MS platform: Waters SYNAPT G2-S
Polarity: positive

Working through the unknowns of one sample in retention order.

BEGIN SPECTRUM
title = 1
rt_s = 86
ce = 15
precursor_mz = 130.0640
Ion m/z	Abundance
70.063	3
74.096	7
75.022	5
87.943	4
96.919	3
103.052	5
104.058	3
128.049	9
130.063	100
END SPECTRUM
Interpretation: Ion formula probably C9H8N+.

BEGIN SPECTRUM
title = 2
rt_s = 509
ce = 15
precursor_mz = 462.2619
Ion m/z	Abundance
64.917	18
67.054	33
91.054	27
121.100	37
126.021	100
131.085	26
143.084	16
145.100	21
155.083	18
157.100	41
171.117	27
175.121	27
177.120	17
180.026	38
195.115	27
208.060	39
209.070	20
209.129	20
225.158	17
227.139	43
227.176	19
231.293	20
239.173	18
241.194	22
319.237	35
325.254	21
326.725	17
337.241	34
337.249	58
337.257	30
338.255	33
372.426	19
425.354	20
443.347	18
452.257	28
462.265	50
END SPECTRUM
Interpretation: Ranked ion formulas (unconfirmed): C22H41NO7P+ (score 0.27, explains 96%).

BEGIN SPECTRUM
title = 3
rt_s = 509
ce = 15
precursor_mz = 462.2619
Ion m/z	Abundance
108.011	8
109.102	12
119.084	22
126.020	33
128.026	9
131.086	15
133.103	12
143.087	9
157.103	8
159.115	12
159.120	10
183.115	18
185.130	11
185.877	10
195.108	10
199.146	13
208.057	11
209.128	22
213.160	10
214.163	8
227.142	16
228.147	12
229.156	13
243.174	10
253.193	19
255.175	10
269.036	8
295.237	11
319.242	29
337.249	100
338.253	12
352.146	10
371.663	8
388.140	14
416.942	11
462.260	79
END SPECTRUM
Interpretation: Ranked ion formulas (unconfirmed): C22H41NO7P+ (score 0.30, explains 92%). By mass alone: 109.102 C8H13+.

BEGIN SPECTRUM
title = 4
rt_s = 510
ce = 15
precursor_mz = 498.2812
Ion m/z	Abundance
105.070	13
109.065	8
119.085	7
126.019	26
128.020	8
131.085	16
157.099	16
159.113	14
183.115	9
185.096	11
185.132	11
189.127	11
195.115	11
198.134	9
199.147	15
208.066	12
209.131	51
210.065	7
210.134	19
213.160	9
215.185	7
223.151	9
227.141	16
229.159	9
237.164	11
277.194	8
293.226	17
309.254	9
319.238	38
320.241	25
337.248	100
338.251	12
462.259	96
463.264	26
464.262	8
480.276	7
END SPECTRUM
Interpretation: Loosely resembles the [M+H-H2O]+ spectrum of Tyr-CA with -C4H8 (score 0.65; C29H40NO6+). Ranked ion formulas (unconfirmed): C22H45NO9P+ (score 0.35, explains 96%). Losses from the precursor: 2 H2O to 462.259.

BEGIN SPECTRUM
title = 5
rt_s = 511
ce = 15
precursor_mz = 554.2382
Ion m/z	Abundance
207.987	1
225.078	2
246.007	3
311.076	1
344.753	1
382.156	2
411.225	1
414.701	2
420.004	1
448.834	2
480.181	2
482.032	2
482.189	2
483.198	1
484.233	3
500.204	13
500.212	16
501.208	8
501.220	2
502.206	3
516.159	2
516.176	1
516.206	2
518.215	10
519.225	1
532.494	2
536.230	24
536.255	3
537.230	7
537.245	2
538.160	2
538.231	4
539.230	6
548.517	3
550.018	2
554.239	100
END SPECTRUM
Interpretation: Losses from the precursor: H2O to 536.230, 2 H2O to 518.215, 3 H2O to 500.204.

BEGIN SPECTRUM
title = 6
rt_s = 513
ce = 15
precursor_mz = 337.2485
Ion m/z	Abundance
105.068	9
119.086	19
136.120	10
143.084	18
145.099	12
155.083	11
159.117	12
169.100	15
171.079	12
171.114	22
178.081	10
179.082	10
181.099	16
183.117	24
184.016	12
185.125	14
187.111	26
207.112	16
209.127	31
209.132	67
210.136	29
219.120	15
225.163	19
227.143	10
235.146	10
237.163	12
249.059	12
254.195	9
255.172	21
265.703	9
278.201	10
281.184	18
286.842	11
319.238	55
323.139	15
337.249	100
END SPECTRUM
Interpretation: Ranked ion formulas (unconfirmed): C19H33N2O3+ (score 0.88, explains 82%); C22H34NaO+ (score 0.10, explains 75%). Top candidate: [M+H]+ of C19H32N2O3. Assuming C19H33N2O3+: fragment formulas: 319.238 C19H31N2O2+, 281.184 C15H25N2O3+, 237.163 C18H21+, 235.146 C13H19N2O2+, 227.143 C16H19O+, 225.163 C17H21+, 209.132 C16H17+, 209.127 C11H17N2O2+, 207.112 C11H15N2O2+, 183.117 C14H15+, 181.099 C14H13+, 179.082 C9H11N2O2+, 171.114 C8H15N2O2+, 171.079 C12H11O+, 169.100 C13H13+, 159.117 C12H15+, 155.083 C7H11N2O2+, 145.099 C11H13+, 143.084 C11H11+, 119.086 C9H11+, 105.068 C8H9+. Losses from the precursor: H2O to 319.238, C4H8 to 281.184.

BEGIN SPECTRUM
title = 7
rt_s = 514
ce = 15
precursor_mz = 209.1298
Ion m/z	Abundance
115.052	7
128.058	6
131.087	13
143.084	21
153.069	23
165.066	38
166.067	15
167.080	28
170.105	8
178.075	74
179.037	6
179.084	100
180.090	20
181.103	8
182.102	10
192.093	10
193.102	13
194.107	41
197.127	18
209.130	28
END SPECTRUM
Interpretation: Ranked ion formulas (unconfirmed): C9H22O3P+ (score 0.30, explains 47%); C14H18Na+ (score 0.13, explains 66%).

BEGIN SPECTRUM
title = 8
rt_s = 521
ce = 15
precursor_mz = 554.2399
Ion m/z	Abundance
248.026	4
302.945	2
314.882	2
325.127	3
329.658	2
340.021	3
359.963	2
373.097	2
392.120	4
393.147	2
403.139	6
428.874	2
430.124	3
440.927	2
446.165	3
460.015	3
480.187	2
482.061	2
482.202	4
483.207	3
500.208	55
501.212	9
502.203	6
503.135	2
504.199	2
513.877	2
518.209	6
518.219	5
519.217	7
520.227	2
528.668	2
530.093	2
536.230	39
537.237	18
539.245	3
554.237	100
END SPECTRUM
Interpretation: Ranked ion formulas (unconfirmed): C23H41NO12P+ (score 0.14, explains 91%). Losses from the precursor: H2O to 536.230, 3 H2O to 500.208.

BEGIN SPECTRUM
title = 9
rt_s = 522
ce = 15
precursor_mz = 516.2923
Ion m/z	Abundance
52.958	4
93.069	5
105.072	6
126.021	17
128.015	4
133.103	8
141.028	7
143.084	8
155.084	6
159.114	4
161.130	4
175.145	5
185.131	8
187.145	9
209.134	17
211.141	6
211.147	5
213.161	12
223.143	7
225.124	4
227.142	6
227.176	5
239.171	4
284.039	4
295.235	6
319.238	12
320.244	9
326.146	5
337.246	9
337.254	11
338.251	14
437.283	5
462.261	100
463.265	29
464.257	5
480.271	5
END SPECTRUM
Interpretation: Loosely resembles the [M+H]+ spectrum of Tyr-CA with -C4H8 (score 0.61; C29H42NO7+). Losses from the precursor: 3 H2O to 462.261. By mass alone: 141.028 C5H5N2O3+.

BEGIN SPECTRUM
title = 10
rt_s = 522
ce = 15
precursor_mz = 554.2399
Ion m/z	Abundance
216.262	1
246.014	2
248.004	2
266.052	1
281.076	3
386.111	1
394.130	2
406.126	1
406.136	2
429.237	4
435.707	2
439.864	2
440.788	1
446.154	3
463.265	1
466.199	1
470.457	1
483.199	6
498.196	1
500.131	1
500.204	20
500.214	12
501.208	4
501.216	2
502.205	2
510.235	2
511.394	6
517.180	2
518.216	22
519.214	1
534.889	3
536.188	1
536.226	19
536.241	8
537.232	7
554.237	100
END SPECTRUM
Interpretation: Losses from the precursor: H2O to 536.226, 2 H2O to 518.216, 3 H2O to 500.204.

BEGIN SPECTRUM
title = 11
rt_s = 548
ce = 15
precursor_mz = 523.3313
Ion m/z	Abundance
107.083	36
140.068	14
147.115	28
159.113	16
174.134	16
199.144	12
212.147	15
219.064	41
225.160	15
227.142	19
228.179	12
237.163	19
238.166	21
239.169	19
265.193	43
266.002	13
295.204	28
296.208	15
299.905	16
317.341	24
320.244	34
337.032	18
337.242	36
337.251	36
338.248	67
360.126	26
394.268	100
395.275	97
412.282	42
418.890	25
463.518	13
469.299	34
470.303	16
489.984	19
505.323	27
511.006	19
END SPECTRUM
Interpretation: Losses from the precursor: H2O to 505.323, 3 H2O to 469.299.

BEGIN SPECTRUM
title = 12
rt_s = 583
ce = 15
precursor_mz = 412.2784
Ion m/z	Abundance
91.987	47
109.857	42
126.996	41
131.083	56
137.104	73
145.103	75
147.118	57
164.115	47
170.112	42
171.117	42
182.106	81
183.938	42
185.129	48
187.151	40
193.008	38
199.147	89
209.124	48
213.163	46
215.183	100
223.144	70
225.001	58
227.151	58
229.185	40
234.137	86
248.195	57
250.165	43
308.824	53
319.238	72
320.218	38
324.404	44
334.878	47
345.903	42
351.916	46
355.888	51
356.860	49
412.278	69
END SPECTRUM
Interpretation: Composition C26H38NO3+; not identified further. May be an in-source fragment. Much of the strong signal is not assigned to this ion.

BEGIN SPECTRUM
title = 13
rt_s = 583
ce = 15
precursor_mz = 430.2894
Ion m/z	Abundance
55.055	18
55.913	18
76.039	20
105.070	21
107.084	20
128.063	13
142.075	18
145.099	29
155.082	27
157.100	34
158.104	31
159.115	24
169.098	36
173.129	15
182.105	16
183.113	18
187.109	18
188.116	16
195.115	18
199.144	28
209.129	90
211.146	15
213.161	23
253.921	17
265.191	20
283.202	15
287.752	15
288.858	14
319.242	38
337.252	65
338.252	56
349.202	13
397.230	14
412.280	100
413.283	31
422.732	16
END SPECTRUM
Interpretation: Tentatively glycocholic acid, CC(CCC(=O)NCC(=O)O)C1CCC2C3C(O)CC4CC(O)CCC4(C)C3CC(O)C12C or a related isomer (C26H43NO6, [M+H-2H2O]+). Another ion of the same compound would help confirm this. Confidence 0.62.
Peaks:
412.280: C26H38NO3+
337.252: C24H33O+
319.242: C24H31+
283.202: C20H27O+
265.191: C20H25+
213.161: C16H21+
211.146: C16H19+
209.129: C16H17+
195.115: C15H15+
187.109: C13H15O+
159.115: C12H15+
157.100: C12H13+
145.099: C11H13+
107.084: C8H11+
105.070: C8H9+
76.039: C2H6NO2+
55.055: C4H7+

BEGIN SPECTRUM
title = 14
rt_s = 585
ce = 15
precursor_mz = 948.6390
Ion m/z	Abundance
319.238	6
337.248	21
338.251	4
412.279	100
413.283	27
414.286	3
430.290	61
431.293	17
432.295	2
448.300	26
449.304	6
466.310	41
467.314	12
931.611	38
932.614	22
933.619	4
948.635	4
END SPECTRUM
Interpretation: [2M+NH4]+ of C26H43NO6, probably glycocholic acid, CC(CCC(=O)NCC(=O)O)C1CCC2C3C(O)CC4CC(O)CCC4(C)C3CC(O)C12C. Likely class: Steroids and steroid derivatives. Another ion of the same compound would help confirm this. Confidence 0.73.
Peaks:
932.614: C51H86N3O12+

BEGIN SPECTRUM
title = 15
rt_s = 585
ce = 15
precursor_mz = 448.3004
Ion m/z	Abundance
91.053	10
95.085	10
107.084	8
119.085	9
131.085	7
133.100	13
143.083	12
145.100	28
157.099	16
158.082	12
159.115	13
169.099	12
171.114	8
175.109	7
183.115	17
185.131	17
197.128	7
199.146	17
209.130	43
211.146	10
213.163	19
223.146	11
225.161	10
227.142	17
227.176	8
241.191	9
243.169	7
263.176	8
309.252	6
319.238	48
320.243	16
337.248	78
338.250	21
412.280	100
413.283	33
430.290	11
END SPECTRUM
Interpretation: [M+H-H2O]+ of C26H43NO6; best candidate, uncertain: glycocholic acid, CC(CCC(=O)NCC(=O)O)C1CCC2C3C(O)CC4CC(O)CCC4(C)C3CC(O)C12C. Likely class: Steroids and steroid derivatives. Confidence 0.59.
Peaks:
430.290: C26H40NO4+
412.280: C26H38NO3+
337.248: C24H33O+
319.238: C24H31+
241.191: C18H25+
227.176: C17H23+
227.142: C16H19O+
225.161: C17H21+
223.146: C17H19+
213.163: C16H21+
211.146: C16H19+
209.130: C16H17+
199.146: C15H19+
185.131: C14H17+
183.115: C14H15+
169.099: C13H13+
159.115: C12H15+
158.082: C7H12NO3+
157.099: C12H13+
145.100: C11H13+
143.083: C11H11+
133.100: C10H13+
131.085: C10H11+
119.085: C9H11+
107.084: C8H11+
95.085: C7H11+
91.053: C7H7+
Candidates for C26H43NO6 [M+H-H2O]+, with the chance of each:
glycocholic acid, CC(CCC(=O)NCC(=O)O)C1CCC2C3C(O)CC4CC(O)CCC4(C)C3CC(O)C12C: 0.59
CC(CCC(=O)NCC(=O)O)C1CCC2C3(O)CCC4CC(O)CCC4(C)C3CC(O)C12C: 0.05
other: 0.36

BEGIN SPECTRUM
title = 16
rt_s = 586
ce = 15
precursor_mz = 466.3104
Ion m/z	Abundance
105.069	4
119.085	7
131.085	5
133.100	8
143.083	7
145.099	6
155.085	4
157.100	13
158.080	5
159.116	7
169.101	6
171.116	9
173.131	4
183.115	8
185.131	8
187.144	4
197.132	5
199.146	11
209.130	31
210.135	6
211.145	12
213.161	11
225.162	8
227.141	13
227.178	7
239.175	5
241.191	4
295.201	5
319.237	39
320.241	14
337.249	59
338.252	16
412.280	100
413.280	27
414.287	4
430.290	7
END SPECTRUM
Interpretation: [M+H]+ of C26H43NO6, probably glycocholic acid, CC(CCC(=O)NCC(=O)O)C1CCC2C3C(O)CC4CC(O)CCC4(C)C3CC(O)C12C. Likely class: Steroids and steroid derivatives. Confidence 0.88.
Peaks:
430.290: C26H40NO4+
337.249: C24H33O+
319.237: C24H31+
227.178: C17H23+
227.141: C16H19O+
225.162: C17H21+
213.161: C16H21+
211.145: C16H19+
209.130: C16H17+
199.146: C15H19+
197.132: C15H17+
185.131: C14H17+
183.115: C14H15+
171.116: C13H15+
169.101: C13H13+
159.116: C12H15+
158.080: C7H12NO3+ from *C(C)CCC(=O)NCC(=O)O
157.100: C12H13+
145.099: C11H13+
143.083: C11H11+
133.100: C10H13+
131.085: C10H11+
119.085: C9H11+
105.069: C8H9+
Candidates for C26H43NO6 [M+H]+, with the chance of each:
glycocholic acid, CC(CCC(=O)NCC(=O)O)C1CCC2C3C(O)CC4CC(O)CCC4(C)C3CC(O)C12C: 0.88
other: 0.12
